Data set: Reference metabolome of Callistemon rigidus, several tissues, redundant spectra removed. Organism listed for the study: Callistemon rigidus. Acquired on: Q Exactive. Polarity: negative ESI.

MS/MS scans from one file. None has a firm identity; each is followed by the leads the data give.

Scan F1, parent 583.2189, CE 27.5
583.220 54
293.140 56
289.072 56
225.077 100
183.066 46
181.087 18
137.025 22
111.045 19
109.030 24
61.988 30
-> Ion formula probably C31H35O11-.
Fragment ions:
109.030 = C6H5O2-
111.045 = C6H7O2-
137.025 = C7H5O3-
181.087 = C10H13O3-
183.066 = C9H11O4-
225.077 = C11H13O5-
289.072 = C15H13O6-
293.140 = C16H21O5-
583.220 = C31H35O11- (precursor)

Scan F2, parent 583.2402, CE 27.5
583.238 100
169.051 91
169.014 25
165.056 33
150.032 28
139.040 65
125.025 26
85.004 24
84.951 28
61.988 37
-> Ion formula probably C28H39O13-.
Fragment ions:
125.025 = C6H5O3-
139.040 = C7H7O3-
150.032 = C8H6O3-•
165.056 = C9H9O3-
169.014 = C7H5O5-
169.051 = C8H9O4-
583.238 = C28H39O13- (precursor)

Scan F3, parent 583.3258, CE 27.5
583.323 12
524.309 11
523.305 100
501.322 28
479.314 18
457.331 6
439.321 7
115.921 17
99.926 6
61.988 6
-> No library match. Formula: undetermined. Neutral losses: C2H4O2 to 523.305.

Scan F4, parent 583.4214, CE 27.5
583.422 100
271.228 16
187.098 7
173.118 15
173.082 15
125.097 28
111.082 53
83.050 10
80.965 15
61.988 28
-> Ion formula probably C33H59O8-.
Fragment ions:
83.050 = C5H7O-
111.082 = C7H11O-
125.097 = C8H13O-
173.082 = C8H13O4-
173.118 = C9H17O3-
187.098 = C9H15O4-
271.228 = C16H31O3-
583.422 = C33H59O8- (precursor)

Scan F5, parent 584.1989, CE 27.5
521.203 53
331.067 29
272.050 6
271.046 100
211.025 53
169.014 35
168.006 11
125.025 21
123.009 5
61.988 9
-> Likely formula C26H35NO14 ([M-H]-, ion C26H34NO14-).
Fragment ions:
125.025 = C6H5O3-
168.006 = C7H4O5-•
169.014 = C7H5O5-
211.025 = C9H7O6-
271.046 = C11H11O8-
331.067 = C13H15O10-

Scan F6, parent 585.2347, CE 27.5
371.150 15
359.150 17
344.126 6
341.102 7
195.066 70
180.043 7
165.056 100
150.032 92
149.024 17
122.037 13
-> Tentatively COc1cc(C(O)C(CO)Oc2c(OC)cc(C3Oc4c(OC)cc(CCCO)cc4C3CO)cc2OC)ccc1O or a related isomer (C31H38O11, [M-H]-).
Fragment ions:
122.037 = C7H6O2-•
149.024 = C8H5O3-
150.032 = C8H6O3-•
165.056 = C9H9O3-
195.066 = C10H11O4-
341.102 = C19H17O6-
359.150 = C20H23O6-
371.150 = C21H23O6-
Chance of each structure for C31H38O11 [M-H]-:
COc1cc(C(O)C(CO)Oc2c(OC)cc(C3Oc4c(OC)cc(CCCO)cc4C3CO)cc2OC)ccc1O, p=0.28
something else, p=0.72

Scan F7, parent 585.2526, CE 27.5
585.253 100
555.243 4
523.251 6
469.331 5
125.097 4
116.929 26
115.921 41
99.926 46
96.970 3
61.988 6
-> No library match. Formula: undetermined. Fragments with one fitting formula: 125.097 C8H13O-.

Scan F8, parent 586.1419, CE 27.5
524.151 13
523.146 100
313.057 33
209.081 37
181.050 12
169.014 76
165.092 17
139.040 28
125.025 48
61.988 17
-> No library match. Formula: undetermined. Fragments with one fitting formula: 139.040 C7H7O3-, 125.025 C6H5O3-.
